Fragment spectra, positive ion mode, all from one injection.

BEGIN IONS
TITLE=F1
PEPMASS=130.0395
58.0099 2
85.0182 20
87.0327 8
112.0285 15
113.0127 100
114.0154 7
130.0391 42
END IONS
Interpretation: Ranked ion formulas (unconfirmed): C7H4N3+ 0.15. Precursor loses NH3 to 113.0127, H2O to 112.0285, CH3NO to 85.0182. Observed at 0.6 min.

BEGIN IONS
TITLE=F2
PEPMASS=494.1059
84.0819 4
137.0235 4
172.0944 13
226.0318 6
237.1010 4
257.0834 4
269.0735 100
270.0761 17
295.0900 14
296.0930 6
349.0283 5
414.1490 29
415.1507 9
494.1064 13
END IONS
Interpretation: Main product ions: 414.1490 C21H24N3O4S+, 269.0735 C15H13N2OS+. C21H24N3O7S2+; most likely C21H23N3O7S2 as [M+H]+. No structure assigned. Observed at 2.7 min.

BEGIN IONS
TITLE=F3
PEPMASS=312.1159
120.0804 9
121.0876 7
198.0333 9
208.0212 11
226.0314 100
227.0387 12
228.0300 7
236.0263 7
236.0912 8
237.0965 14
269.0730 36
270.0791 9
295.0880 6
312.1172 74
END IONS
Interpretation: [M+H]+ of C17H17N3OS; best candidate, uncertain: 6-piperazin-1-ylbenzo[b][1,4]benzothiazepin-2-ol, Oc1ccc2c(c1)Sc1ccccc1C(N1CCNCC1)=N2. Observed at 1.7 min.
Ranked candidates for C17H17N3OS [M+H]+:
6-piperazin-1-ylbenzo[b][1,4]benzothiazepin-2-ol, Oc1ccc2c(c1)Sc1ccccc1C(N1CCNCC1)=N2 0.62
6-piperazin-1-ylbenzo[b][1,4]benzothiazepin-9-ol, Oc1ccc2c(c1)Sc1ccccc1N=C2N1CCNCC1 0.05
not listed 0.33

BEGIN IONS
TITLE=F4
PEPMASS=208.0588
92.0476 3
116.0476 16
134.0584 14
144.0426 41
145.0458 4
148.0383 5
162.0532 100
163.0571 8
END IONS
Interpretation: Composition C10H10NO4+; not identified further. Observed at 1.5 min.

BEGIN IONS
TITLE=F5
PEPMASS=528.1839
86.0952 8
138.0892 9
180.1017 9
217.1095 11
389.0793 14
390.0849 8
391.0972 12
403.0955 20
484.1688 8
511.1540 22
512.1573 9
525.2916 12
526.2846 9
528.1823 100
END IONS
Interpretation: Tentative composition C29H27ClN5O3+. This scan alone may not settle the call. Observed at 3.2 min.
Ranked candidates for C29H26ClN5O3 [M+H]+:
C=CC(=O)N1C(C#Cc2cnccc2-c2[nH]c3c(c2Nc2cccc(Cl)c2OC)C(=O)NCC3)CC2CC21 0.20
CC#CC(=O)N1CCCC1C#Cc1cnccc1-c1[nH]c2c(c1Nc1cccc(Cl)c1OC)C(=O)NCC2 0.06
C=CC(=O)N1CC2CC2C1C#Cc1cnccc1-c1[nH]c2c(c1Nc1cccc(Cl)c1OC)C(=O)NCC2 0.04
not listed 0.70

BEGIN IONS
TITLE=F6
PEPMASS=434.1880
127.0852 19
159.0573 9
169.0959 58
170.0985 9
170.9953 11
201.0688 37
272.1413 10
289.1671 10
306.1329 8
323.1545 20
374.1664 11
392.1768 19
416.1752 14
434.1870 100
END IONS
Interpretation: Main product ions: 416.1752 C17H30N5O3S2+, 392.1768 C15H30N5O3S2+, 374.1664 C15H28N5O2S2+. C17H32N5O4S2+; most likely C17H31N5O4S2 as [M+H]+. No structure assigned. Class: Carboxylic acids and derivatives. Observed at 0.4 min.

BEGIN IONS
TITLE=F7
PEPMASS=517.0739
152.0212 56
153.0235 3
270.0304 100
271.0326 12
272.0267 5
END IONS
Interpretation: Tentative composition C16H20F2N6NaO6S2+. Class: Nucleoside and nucleotide analogues. Observed at 0.6 min.

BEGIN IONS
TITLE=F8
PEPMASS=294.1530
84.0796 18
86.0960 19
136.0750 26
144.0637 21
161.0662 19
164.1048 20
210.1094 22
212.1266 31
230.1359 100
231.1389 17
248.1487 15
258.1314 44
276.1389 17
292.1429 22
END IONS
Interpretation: Assigned ions: 258.1314 C12H20NO5+, 212.1266 C11H18NO3+. Tentative composition C12H24NO7+. Observed at 0.4 min.

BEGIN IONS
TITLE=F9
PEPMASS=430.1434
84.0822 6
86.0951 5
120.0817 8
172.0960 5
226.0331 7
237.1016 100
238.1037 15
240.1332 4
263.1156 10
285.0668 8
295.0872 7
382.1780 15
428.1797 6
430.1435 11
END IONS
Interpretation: Assigned ions: 382.1780 C21H24N3O4+, 263.1156 C17H15N2O+, 237.1016 C15H13N2O+. C21H24N3O5S+; most likely C21H23N3O5S as [M+H]+. No structure assigned. Observed at 2.9 min.
Ranked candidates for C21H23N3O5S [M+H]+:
O=C(O)COCCN1CCN(C2=Nc3ccc(O)cc3S(=O)c3ccccc32)CC1 (in silico) 0.20
not listed 0.80

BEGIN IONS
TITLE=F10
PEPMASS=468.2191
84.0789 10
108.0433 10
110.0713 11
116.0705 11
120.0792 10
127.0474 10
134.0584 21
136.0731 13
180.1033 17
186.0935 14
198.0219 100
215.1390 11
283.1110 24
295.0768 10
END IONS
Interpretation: Fragments with one fitting formula: 116.0705 C5H10NO2+. Observed at 3.3 min.

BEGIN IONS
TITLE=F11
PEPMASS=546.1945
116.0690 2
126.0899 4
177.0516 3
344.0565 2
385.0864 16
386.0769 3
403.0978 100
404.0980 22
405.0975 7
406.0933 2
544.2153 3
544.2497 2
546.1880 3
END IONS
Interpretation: Ranked ion formulas (unconfirmed): C25H33NNaO11+ 0.18. Observed at 3.1 min.

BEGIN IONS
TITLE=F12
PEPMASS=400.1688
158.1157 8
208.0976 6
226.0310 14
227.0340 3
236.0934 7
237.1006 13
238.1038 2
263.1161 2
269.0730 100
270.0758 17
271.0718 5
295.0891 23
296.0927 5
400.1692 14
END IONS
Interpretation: [M+H]+ of C21H25N3O3S; best candidate, uncertain: 7-Hydroxy Quetiapine, OCCOCCN1CCN(C2=Nc3ccc(O)cc3Sc3ccccc32)CC1. Class: Benzothiazepines. Observed at 2.6 min.
Ranked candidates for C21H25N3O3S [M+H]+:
7-Hydroxy Quetiapine, OCCOCCN1CCN(C2=Nc3ccc(O)cc3Sc3ccccc32)CC1 0.67
Quetiapine Sulfoxide, [O-][S+]1c2ccccc2N=C(N2CCN(CCOCCO)CC2)c2ccccc21 0.06
OCCOCCN1CCN(C2=Nc3cc(O)ccc3Sc3ccccc32)CC1 0.04
not listed 0.23

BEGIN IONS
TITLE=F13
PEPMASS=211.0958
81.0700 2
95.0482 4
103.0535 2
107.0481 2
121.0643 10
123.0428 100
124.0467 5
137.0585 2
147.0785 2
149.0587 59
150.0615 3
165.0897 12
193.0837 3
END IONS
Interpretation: Fragment formulas: 165.0897 C10H13O2+, 149.0587 C9H9O2+, 123.0428 C7H7O2+, 121.0643 C8H9O+. [M+H]+ of C11H14O4; best candidate, uncertain: O=C(O)CCCCc1cc(O)cc(O)c1. Observed at 3.0 min.
Ranked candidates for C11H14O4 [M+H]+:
O=C(O)CCCCc1cc(O)cc(O)c1 0.59
5-34DiHydroxyPhenylValeric acid, O=C(O)CCCCc1ccc(O)c(O)c1 0.06
not listed 0.35

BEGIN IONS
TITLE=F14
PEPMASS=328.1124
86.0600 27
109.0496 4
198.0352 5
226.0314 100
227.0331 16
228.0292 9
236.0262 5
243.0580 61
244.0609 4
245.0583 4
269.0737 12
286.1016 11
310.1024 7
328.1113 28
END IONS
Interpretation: Fragments: 269.0737 C15H13N2OS+, 243.0580 C13H11N2OS+, 226.0314 C13H8NOS+, 86.0600 C4H8NO+. C17H18N3O2S+; most likely C17H17N3O2S as [M+H]+. No structure assigned. Observed at 3.0 min.

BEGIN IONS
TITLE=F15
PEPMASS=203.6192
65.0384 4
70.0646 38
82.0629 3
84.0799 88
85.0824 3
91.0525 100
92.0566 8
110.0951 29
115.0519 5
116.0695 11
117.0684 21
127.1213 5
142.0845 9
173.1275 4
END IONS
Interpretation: Unassigned. Observed at 1.9 min.

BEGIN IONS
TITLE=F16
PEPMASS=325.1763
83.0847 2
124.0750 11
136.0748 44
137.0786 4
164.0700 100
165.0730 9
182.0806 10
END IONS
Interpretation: Tentative composition C19H26NaO3+. Another ion of the same compound would help confirm this. Much of the strong signal is not assigned to this ion. Observed at 3.1 min.

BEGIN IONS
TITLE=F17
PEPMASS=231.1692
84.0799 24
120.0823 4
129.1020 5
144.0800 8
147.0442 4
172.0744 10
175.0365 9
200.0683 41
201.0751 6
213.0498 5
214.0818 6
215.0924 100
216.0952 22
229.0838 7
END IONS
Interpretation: Composition C11H23N2O3+; not identified further. This scan alone may not settle the call. Much of the strong signal is not assigned to this ion. Observed at 0.6 min.

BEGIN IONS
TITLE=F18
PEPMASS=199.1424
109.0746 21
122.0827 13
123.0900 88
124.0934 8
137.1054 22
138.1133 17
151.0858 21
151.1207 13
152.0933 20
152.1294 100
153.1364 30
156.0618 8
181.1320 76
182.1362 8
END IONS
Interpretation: Tentative composition C10H19N2O2+. This scan alone may not settle the call. Observed at 0.4 min.

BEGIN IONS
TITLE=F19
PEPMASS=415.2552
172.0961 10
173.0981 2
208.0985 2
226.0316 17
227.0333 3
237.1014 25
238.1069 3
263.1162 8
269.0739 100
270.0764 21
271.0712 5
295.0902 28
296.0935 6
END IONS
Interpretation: Tentative composition C18H39O10+. This scan alone may not settle the call. Much of the strong signal is not assigned to this ion. Observed at 3.0 min.

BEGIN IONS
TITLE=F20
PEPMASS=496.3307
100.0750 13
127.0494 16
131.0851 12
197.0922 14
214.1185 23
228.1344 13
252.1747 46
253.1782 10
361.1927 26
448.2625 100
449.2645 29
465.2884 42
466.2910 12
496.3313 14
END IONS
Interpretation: Tentative composition C28H42N5O3+. Class: Carboxylic acids and derivatives. Observed at 3.2 min.

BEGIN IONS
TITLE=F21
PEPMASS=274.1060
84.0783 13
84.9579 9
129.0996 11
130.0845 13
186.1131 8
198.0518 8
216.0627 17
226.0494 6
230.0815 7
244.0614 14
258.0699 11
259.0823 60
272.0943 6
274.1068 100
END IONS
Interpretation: Tentative composition C15H16NO4+. Observed at 0.7 min.

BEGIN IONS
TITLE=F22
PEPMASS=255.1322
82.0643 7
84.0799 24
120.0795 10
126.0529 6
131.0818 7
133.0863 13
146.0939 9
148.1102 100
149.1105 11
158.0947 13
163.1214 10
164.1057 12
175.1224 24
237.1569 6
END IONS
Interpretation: Tentatively pyrraline, NC(CCCCn1c(C=O)ccc1CO)C(=O)O or a related isomer (C12H18N2O4, [M+H]+). This scan alone may not settle the call. Observed at 0.7 min.
Ranked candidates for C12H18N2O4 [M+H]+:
pyrraline, NC(CCCCn1c(C=O)ccc1CO)C(=O)O 0.28
not listed 0.72

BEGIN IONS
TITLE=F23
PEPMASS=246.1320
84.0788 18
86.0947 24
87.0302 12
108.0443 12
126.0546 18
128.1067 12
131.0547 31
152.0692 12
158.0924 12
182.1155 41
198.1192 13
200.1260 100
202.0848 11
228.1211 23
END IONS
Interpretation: Tentative composition C11H20NO5+. This scan alone may not settle the call. Observed at 0.4 min.

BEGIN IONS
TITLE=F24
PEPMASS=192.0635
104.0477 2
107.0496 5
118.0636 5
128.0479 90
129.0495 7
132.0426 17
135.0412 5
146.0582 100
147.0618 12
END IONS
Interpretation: Ranked ion formulas (unconfirmed): C8H11NNaO3+ 0.11. Precursor loses CH2O2 to 146.0582, C2H4O2 to 132.0426, CH2O2 + H2O to 128.0479. Observed at 2.5 min.

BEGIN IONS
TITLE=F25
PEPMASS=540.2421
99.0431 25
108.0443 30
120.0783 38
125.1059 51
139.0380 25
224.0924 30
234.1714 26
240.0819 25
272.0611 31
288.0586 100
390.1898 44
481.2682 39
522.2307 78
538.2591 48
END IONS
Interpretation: Precursor loses H2O to 522.2307. Observed at 3.2 min.

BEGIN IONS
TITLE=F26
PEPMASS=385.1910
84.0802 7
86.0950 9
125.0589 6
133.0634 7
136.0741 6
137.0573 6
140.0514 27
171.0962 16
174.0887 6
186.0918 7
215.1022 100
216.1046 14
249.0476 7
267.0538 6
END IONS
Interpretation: Assigned ions: 215.1022 C9H15N2O4+, 171.0962 C8H15N2S+, 140.0514 C7H10NS+, 86.0950 C5H12N+. [M+H]+ of C17H28N4O4S; best candidate, uncertain: CC(C)c1nc(CN(C)C(=O)NC(CCN2CCOCC2)C(=O)O)cs1. Class: Carboxylic acids and derivatives. Observed at 3.0 min.
Ranked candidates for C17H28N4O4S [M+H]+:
CC(C)c1nc(CN(C)C(=O)NC(CCN2CCOCC2)C(=O)O)cs1 0.70
not listed 0.30

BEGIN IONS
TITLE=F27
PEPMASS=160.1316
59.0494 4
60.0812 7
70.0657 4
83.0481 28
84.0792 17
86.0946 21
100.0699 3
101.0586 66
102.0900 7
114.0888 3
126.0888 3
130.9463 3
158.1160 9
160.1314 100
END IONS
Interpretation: Precursor loses C3H9N to 101.0586. Fragments with one fitting formula: 60.0812 C3H10N+, 59.0494 C3H7O+. Observed at 0.2 min.

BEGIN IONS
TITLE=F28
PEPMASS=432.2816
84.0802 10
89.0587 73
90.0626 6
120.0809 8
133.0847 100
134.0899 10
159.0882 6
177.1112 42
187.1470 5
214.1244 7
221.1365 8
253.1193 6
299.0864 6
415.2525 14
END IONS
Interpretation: Main product ions: 133.0847 C6H13O3+, 89.0587 C4H9O2+. Likely Nonaethylene glycol, OCCOCCOCCOCCOCCOCCOCCOCCOCCO (C18H38O10, [M+NH4]+). Class: Organooxygen compounds. Observed at 2.9 min.
Ranked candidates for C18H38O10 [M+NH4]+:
Nonaethylene glycol, OCCOCCOCCOCCOCCOCCOCCOCCOCCO 0.84
not listed 0.16

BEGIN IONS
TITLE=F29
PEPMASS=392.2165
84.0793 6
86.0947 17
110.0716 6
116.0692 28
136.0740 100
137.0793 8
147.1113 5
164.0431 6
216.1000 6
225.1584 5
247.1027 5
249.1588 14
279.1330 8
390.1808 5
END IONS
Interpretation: Tentatively Ile-Tyr-Pro, CCC(C)C(N)C(=O)NC(Cc1ccc(O)cc1)C(=O)N1CCCC1C(=O)O or a related isomer (C20H29N3O5, [M+H]+). Class: Carboxylic acids and derivatives. Observed at 2.4 min.
Ranked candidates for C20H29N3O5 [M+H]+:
Leu-Tyr-Pro, CC(C)CC(N)C(=O)NC(Cc1ccc(O)cc1)C(=O)N1CCCC1C(=O)O 0.06
Ile-Tyr-Pro, CCC(C)C(N)C(=O)NC(Cc1ccc(O)cc1)C(=O)N1CCCC1C(=O)O 0.04
not listed 0.90

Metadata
Species: Homo sapiens
Instrument: maXis
Preparation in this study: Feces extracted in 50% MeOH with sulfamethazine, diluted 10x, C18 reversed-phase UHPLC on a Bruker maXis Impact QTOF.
Run details: clinical group: HIV infection with opioid and methamphetamine addiction; method: C18 RP-UHPLC, Bruker maXis Impact; treatment: no buffer; extract: 50% methanol; material: feces
Dataset: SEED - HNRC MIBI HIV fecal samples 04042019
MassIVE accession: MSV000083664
